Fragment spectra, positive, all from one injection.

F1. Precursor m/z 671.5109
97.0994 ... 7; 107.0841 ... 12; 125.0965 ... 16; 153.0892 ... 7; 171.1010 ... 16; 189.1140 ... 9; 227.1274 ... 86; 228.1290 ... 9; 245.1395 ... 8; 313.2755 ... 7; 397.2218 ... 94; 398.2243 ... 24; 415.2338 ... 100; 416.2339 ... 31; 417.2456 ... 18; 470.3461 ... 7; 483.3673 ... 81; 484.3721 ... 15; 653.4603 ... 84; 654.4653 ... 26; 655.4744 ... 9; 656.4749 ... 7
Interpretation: Tentative composition C38H71O9+. Retention 8.2 min.
Assigned peaks: m/z 97.0994 C7H13+; m/z 107.0841 C8H11+; m/z 125.0965 C8H13O+; m/z 153.0892 C9H13O2+; m/z 171.1010 C9H15O3+; m/z 227.1274 C12H19O4+; m/z 245.1395 C12H21O5+; m/z 313.2755 C19H37O3+; m/z 415.2338 C21H35O8+; m/z 417.2456 C21H37O8+; m/z 483.3673 C28H51O6+; m/z 655.4744 C37H67O9+ (CH4 lost)

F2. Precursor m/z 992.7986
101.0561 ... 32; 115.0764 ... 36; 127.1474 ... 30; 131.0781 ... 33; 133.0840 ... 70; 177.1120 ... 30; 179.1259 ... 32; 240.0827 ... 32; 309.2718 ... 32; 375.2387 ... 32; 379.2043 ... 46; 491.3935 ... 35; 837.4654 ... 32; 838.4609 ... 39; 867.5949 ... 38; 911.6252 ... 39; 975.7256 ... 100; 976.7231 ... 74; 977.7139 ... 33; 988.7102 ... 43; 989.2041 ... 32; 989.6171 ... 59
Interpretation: Tentative composition C61H111KNO6+. This ion alone may not settle the call. Retention 8.3 min.

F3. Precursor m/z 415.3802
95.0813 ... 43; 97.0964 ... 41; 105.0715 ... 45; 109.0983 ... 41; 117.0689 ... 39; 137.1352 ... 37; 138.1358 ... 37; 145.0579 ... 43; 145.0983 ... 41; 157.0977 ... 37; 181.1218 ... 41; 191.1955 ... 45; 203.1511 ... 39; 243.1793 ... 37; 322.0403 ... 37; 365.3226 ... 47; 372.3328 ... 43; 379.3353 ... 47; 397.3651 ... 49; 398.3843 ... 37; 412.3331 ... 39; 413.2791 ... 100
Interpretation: Tentative composition C25H51O4+. Retention 8.4 min.

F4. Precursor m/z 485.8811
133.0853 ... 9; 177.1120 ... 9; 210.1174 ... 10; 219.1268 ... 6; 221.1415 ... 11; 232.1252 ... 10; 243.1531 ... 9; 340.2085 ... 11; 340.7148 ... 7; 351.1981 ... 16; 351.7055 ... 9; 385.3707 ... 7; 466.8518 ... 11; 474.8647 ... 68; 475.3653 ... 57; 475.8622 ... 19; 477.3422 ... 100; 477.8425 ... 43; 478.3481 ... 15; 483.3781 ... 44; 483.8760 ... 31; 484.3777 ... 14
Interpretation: Reads as metal adduct ion. Retention 8.4 min.

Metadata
Source: Homo sapiens
Mass spectrometer: maXis
Preparation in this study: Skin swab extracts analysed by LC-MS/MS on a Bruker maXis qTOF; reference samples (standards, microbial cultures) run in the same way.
Sample metadata: material: skin swab
Study: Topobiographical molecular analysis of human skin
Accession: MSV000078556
